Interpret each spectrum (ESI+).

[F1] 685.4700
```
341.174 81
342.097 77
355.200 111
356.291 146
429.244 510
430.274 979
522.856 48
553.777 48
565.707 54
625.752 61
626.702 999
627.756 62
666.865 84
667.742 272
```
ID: Reads as siloxane background ion. This scan alone may not settle the call. Confidence 0.93. Retention time: 2720 s.

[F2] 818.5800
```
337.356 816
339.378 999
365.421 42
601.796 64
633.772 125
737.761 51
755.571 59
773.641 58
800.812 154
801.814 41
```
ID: Best ion formula, uncertain: C44H83NO10P+. The selected precursor is its M+2 isotope peak. Retention time: 2753 s.

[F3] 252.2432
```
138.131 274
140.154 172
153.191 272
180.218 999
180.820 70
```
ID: Composition C15H30N3+; not identified further. This scan alone may not settle the call. Some main peaks are unassigned, so the spectrum may be mixed. Retention time: 2774 s.

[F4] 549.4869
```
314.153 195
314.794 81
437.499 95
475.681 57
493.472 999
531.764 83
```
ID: Composition C35H65O4+; not identified further. This scan alone may not settle the call. Retention time: 2770 s.

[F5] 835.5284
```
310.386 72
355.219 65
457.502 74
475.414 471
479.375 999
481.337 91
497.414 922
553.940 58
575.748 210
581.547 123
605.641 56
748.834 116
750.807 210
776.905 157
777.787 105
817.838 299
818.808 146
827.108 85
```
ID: Best ion formula, uncertain: C48H76NaO10+. This scan alone may not settle the call. Confidence 0.68. Retention time: 2803 s.
Fragment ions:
- 481.337 C24H49O9+
- 479.375 C29H51O5+

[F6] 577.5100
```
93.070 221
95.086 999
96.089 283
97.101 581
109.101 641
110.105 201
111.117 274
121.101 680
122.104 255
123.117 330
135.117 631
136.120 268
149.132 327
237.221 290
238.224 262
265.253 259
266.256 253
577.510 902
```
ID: Small ions: 149.132 C11H17+, 135.117 C10H15+, 123.117 C9H15+, 121.101 C9H13+, 111.117 C8H15+, 109.101 C8H13+, 97.101 C7H13+, 95.086 C7H11+, 93.070 C7H9+. Formula candidates: C37H70O2P+ (score 0.84, explains 71%). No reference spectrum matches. Retention time: 2742 s.

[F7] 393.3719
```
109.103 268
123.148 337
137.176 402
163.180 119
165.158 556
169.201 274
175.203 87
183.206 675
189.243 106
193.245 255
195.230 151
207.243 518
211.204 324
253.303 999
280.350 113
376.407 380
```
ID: Best ion formula, uncertain: C26H49O2+. This scan alone may not settle the call. Some main peaks are unassigned, so the spectrum may be mixed. Retention time: 2812 s.

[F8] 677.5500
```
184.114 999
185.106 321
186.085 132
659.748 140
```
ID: Best ion formula, uncertain: C45H73O4+. This scan alone may not settle the call. Some main peaks are unassigned, so the spectrum may be mixed. Retention time: 2752 s.

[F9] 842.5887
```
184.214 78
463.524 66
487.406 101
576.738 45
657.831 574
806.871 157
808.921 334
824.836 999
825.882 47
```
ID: Best ion formula, uncertain: C46H85NO10P+. This scan alone may not settle the call. Some main peaks are unassigned, so the spectrum may be mixed. Retention time: 2736 s.

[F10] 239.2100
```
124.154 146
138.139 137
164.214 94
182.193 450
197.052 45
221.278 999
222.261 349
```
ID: Composition C14H27N2O+; not identified further. This scan alone may not settle the call. Some main peaks are unassigned, so the spectrum may be mixed. Retention time: 2725 s.

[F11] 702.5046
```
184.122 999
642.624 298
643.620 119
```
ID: Best ion formula, uncertain: C38H73NO8P+. This scan alone may not settle the call. Some main peaks are unassigned, so the spectrum may be mixed. Retention time: 2811 s.

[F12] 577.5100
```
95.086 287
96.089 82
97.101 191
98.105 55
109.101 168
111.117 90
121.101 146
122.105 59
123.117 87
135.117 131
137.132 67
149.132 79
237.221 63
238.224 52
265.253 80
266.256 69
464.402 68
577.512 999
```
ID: Small ions: 149.132 C11H17+, 137.132 C10H17+, 135.117 C10H15+, 123.117 C9H15+, 121.101 C9H13+, 111.117 C8H15+, 109.101 C8H13+, 97.101 C7H13+, 95.086 C7H11+. No formula scored well. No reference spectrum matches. Retention time: 2807 s.

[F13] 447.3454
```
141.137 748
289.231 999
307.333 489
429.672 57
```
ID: Best ion formula, uncertain: C28H47O4+. This scan alone may not settle the call. Some main peaks are unassigned, so the spectrum may be mixed. Retention time: 2825 s.

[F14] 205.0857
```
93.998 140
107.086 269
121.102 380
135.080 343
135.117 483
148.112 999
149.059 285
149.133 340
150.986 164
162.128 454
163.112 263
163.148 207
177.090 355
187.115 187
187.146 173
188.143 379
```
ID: Best ion formula, uncertain: C12H13O3+. This scan alone may not settle the call. Retention time: 2776 s.

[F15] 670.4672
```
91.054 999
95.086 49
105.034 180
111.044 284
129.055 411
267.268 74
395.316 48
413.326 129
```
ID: Formula candidates: C40H64NO7+ (score 0.74, explains 100%). The first would be C40H63NO7 as [M+H]+. If C40H64NO7+: fragment formulas: 413.326 C24H45O5+, 395.316 C24H43O4+, 267.268 C18H35O+, 129.055 C6H9O3+, 111.044 C6H7O2+, 105.034 C7H5O+, 95.086 C7H11+, 91.054 C7H7+. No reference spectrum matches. Retention time: 2718 s.

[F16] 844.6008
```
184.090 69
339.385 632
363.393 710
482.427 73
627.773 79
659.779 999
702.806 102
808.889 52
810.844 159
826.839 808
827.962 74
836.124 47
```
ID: Best ion formula, uncertain: C46H87NO10P+. This scan alone may not settle the call. Some main peaks are unassigned, so the spectrum may be mixed. Retention time: 2754 s.

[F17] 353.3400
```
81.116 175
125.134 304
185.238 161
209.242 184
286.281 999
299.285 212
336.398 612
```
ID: Composition C23H45O2+; not identified further. This scan alone may not settle the call. Some main peaks are unassigned, so the spectrum may be mixed. Retention time: 2727 s.

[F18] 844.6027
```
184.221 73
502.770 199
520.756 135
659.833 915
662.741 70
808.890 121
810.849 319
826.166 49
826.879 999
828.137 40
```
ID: Best ion formula, uncertain: C46H87NO10P+. This scan alone may not settle the call. Some main peaks are unassigned, so the spectrum may be mixed. Retention time: 2819 s.

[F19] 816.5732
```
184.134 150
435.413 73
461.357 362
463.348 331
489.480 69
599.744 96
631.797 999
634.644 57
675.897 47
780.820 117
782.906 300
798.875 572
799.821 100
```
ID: Composition C44H83NO10P+; not identified further. This scan alone may not settle the call. Some main peaks are unassigned, so the spectrum may be mixed. Retention time: 2740 s.

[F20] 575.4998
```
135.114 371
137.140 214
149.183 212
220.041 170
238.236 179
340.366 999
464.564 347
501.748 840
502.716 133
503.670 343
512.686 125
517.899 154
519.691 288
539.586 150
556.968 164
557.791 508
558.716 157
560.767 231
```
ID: Reads as inorganic or metal-containing ion. Confidence 0.65. Retention time: 2802 s.

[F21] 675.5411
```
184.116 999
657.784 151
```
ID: Best ion formula, uncertain: C37H76N2O6P+. This scan alone may not settle the call. Some main peaks are unassigned, so the spectrum may be mixed. Retention time: 2806 s.

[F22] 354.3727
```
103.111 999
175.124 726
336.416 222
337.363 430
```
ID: Composition C23H48NO+; not identified further. This scan alone may not settle the call. Some main peaks are unassigned, so the spectrum may be mixed. Retention time: 2722 s.

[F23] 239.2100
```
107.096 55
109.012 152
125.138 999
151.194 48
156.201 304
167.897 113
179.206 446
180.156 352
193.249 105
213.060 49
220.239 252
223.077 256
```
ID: Best ion formula, uncertain: C14H27N2O+. This scan alone may not settle the call. Some main peaks are unassigned, so the spectrum may be mixed. Retention time: 2787 s.

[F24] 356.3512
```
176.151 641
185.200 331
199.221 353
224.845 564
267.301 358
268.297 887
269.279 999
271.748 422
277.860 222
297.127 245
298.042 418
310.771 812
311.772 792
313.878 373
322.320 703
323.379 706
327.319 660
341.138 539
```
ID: Best ion formula, uncertain: C22H46NO2+. Some main peaks are unassigned, so the spectrum may be mixed. Retention time: 2786 s.

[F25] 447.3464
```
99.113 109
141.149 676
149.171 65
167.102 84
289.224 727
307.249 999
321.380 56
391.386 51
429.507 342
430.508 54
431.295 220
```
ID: Best ion formula, uncertain: C28H47O4+. This scan alone may not settle the call. Some main peaks are unassigned, so the spectrum may be mixed. Retention time: 2767 s.

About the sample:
Organism: Homo sapiens
Instrument: LTQ Orbitrap Velos
Study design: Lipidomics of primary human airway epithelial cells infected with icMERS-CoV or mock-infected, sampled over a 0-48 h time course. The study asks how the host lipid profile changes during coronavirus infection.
Sample metadata: time: 0 h; treatment: icMERS-CoV infection; material: primary human airway epithelial cells; method: lipidomics LC-MS/MS positive mode, HSS T3 column, LTQ Orbitrap Velos
Project: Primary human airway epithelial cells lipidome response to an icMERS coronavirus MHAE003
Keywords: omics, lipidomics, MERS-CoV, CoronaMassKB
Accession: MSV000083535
